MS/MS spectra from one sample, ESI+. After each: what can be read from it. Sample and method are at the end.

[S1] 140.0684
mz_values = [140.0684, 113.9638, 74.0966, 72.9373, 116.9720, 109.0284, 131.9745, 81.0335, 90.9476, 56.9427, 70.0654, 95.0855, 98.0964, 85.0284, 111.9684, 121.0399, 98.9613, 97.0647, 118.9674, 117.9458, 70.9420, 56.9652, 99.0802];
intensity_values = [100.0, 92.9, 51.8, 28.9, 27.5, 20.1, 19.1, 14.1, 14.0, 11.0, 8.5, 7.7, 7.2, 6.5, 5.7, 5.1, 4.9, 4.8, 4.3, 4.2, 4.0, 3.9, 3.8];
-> By mass alone: 70.0654 C4H8N+. Observed at 5.1 min.

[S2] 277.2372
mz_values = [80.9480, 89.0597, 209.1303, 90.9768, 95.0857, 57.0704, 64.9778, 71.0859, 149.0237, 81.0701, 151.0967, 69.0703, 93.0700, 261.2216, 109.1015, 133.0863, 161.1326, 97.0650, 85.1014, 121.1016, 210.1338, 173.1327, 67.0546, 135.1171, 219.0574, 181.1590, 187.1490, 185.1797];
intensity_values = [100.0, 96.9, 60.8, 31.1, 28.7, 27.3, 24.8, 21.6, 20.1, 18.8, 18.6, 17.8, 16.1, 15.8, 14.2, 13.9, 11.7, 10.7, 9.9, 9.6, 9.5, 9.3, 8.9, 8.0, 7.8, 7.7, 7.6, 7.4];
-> Composition C15H33O4+; not identified further. A better scan would help confirm this. Confidence 0.95. Observed at 5.1 min.
Peak assignments: m/z 181.1590 C12H21O+ loss of C3H12O3; m/z 161.1326 C12H17+; m/z 151.0967 C6H15O4+; m/z 135.1171 C10H15+; m/z 121.1016 C9H13+; m/z 109.1015 C8H13+; m/z 97.0650 C6H9O+; m/z 95.0857 C7H11+; m/z 93.0700 C7H9+; m/z 85.1014 C6H13+; m/z 81.0701 C6H9+; m/z 71.0859 C5H11+; m/z 69.0703 C5H9+; m/z 67.0546 C5H7+; m/z 57.0704 C4H9+

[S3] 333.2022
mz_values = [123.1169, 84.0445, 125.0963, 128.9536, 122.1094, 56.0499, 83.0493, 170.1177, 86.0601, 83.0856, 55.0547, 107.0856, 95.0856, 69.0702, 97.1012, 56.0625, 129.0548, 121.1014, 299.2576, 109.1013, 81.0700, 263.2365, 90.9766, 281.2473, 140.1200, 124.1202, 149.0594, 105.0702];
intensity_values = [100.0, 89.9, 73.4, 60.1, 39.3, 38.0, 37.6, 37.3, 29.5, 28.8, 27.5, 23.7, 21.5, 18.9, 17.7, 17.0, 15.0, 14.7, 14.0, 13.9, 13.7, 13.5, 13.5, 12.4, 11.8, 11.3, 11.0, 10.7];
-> Formula candidates: C15H29N2O6+ (90% of fragment height). By mass alone: 170.1177 C9H16NO2+, 129.0548 C6H9O3+, 125.0963 C8H13O+, 123.1169 C9H15+, 121.1014 C9H13+, 109.1013 C8H13+, 107.0856 C8H11+, 105.0702 C8H9+, 97.1012 C7H13+, 95.0856 C7H11+, 86.0601 C4H8NO+, 84.0445 C4H6NO+, 83.0856 C6H11+, 83.0493 C5H7O+, 81.0700 C6H9+, 69.0702 C5H9+, 56.0499 C3H6N+, 55.0547 C4H7+. Observed at 5.2 min.

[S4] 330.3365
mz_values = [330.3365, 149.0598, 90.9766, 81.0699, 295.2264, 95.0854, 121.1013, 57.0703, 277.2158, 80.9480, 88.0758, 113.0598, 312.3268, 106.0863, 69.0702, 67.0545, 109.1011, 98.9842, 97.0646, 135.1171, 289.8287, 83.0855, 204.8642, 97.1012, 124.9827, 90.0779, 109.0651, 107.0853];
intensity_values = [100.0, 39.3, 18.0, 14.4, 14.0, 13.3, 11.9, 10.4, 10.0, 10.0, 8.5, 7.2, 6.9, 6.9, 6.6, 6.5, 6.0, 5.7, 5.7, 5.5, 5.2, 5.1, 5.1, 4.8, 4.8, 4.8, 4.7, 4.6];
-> Composition C20H44NO2+; not identified further. Observed at 5.1 min.

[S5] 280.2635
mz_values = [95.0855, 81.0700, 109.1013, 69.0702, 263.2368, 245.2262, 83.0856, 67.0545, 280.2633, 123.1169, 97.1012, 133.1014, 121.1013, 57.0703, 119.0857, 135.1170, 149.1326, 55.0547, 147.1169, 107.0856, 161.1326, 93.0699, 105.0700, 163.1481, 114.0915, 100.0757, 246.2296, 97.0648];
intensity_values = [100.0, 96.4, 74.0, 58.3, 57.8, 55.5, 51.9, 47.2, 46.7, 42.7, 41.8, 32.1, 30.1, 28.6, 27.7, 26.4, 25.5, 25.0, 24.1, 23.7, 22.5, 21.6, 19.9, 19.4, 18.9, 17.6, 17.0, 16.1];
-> Composition C18H34NO+; not identified further. Confidence 1.00. Observed at 5.1 min.
Peak assignments: m/z 280.2633 precursor; m/z 263.2368 C18H31O+ loss of NH3; m/z 245.2262 C18H29+ loss of H2O + NH3; m/z 163.1481 C12H19+; m/z 149.1326 C11H17+; m/z 147.1169 C11H15+; m/z 135.1170 C10H15+; m/z 133.1014 C10H13+; m/z 123.1169 C9H15+; m/z 121.1013 C9H13+; m/z 119.0857 C9H11+; m/z 114.0915 C6H12NO+; m/z 109.1013 C8H13+; m/z 107.0856 C8H11+; m/z 105.0700 C8H9+; m/z 100.0757 C5H10NO+; m/z 97.1012 C7H13+; m/z 97.0648 C6H9O+; m/z 95.0855 C7H11+; m/z 93.0699 C7H9+; m/z 83.0856 C6H11+; m/z 81.0700 C6H9+; m/z 69.0702 C5H9+; m/z 67.0545 C5H7+; m/z 57.0703 C4H9+; m/z 55.0547 C4H7+

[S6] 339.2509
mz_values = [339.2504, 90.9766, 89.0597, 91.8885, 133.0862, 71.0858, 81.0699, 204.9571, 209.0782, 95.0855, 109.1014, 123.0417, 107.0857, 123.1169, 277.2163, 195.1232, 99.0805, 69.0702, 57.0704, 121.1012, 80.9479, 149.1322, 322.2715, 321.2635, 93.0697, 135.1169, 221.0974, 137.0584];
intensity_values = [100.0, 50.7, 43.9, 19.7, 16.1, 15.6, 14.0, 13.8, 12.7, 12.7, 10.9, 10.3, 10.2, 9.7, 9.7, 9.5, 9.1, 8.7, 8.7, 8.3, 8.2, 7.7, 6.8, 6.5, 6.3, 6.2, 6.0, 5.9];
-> Best ion formula, uncertain: C18H36NaO4+. A better scan would help confirm this. Confidence 0.88. Observed at 5.1 min.
Peak assignments: m/z 339.2504 precursor; m/z 149.1322 C11H17+; m/z 135.1169 C10H15+; m/z 123.1169 C9H15+; m/z 123.0417 C5H8NaO2+; m/z 121.1012 C9H13+; m/z 109.1014 C8H13+; m/z 107.0857 C8H11+; m/z 99.0805 C6H11O+; m/z 95.0855 C7H11+; m/z 93.0697 C7H9+; m/z 81.0699 C6H9+; m/z 71.0858 C5H11+; m/z 69.0702 C5H9+; m/z 57.0704 C4H9+

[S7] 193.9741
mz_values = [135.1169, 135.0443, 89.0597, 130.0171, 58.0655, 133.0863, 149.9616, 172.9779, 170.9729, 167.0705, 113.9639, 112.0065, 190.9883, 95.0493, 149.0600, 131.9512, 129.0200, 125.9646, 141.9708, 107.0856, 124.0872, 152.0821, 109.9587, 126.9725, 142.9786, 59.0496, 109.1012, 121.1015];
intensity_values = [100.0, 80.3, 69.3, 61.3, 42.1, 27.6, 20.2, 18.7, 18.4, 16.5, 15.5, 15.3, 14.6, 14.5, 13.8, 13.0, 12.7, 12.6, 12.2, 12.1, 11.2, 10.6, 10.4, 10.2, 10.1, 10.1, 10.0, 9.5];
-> Not annotated. Observed at 5.1 min.

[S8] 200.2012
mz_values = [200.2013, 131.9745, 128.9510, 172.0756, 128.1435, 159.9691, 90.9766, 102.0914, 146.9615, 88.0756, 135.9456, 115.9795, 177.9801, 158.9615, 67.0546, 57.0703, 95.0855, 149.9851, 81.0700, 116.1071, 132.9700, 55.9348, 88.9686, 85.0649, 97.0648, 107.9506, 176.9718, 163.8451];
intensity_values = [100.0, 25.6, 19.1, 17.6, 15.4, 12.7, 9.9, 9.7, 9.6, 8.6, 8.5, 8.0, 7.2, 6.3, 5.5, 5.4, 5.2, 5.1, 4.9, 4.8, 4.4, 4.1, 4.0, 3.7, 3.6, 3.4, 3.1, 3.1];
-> Best ion formula, uncertain: C12H26NO+. Observed at 5.1 min.

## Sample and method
Organism: Homo sapiens
Instrument: Q Exactive
Clinical group: schizophrenia
Method: positive mode, Q Exactive
Material: stool
Project: Schizophrenia and aging study
